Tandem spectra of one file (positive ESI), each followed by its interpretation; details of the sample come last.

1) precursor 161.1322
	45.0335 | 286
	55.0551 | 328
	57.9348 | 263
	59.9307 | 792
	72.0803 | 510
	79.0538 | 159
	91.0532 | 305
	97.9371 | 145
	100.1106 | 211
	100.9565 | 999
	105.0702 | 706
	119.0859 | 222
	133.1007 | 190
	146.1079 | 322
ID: Losses from the precursor: C2H4 to 133.1007, C3H6 to 119.0859, C4H8 to 105.0702. Ion formula probably C12H17+. This spectrum alone may not be enough to confirm it. Much of the strong signal is not assigned to this ion.

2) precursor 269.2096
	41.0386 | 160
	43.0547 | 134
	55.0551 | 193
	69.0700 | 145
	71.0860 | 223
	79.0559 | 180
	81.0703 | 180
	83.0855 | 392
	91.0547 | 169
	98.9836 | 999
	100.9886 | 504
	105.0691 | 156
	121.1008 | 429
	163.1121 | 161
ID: Ion formula probably C16H29O3+. Much of the strong signal is not assigned to this ion.

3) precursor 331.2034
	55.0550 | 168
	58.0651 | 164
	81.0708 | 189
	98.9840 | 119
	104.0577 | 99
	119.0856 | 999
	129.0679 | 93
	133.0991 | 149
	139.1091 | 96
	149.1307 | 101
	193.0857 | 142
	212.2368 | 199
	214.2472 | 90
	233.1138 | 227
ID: Fragments with one fitting formula: 119.0856 C9H11+, 58.0651 C3H8N+, 55.0550 C4H7+. Formula: undetermined. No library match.

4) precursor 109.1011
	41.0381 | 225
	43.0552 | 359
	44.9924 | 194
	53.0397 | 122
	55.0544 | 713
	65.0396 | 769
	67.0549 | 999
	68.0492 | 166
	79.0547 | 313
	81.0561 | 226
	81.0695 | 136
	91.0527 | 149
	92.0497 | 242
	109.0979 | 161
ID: Losses from the precursor: C2H4 to 81.0695, C3H6 to 67.0549, C4H8 to 53.0397, C5H8 to 41.0381. The ion is C8H13+. A better scan would help confirm this.

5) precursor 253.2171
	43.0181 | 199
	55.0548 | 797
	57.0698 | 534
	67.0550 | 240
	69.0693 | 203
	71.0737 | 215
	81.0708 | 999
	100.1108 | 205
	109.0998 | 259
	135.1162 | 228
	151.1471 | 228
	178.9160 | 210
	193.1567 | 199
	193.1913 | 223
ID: Fragments with one fitting formula: 151.1471 C11H19+, 57.0698 C4H9+, 55.0548 C4H7+. Formula: undetermined. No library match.

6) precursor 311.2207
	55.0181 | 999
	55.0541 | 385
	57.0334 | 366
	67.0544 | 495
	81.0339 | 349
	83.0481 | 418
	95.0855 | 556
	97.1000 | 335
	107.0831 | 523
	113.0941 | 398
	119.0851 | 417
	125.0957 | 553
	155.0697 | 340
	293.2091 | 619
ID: Fragment formulas: 95.0855 C7H11+, 55.0181 C3H3O+. The ion is C18H31O4+.

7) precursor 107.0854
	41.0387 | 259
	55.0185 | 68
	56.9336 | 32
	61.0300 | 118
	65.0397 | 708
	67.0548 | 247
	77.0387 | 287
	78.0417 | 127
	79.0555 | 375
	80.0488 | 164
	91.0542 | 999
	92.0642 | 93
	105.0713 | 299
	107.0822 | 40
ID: Losses from the precursor: C2H4 to 79.0555, C3H6 to 65.0397. Ion formula probably C8H11+. This spectrum alone may not be enough to confirm it.

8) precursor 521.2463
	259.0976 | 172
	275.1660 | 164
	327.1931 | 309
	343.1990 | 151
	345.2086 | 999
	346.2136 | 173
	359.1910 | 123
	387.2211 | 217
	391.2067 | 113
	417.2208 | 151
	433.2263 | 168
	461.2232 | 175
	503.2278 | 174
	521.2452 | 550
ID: Formula: undetermined. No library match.

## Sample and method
Species: Homo sapiens
Mass spectrometer: 6545 Q-TOF LC/MS
Study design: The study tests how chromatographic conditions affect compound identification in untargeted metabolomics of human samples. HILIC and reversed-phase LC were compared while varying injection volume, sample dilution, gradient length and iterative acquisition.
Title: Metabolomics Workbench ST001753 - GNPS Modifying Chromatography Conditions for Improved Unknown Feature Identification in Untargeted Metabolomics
Tags: GNPS
MassIVE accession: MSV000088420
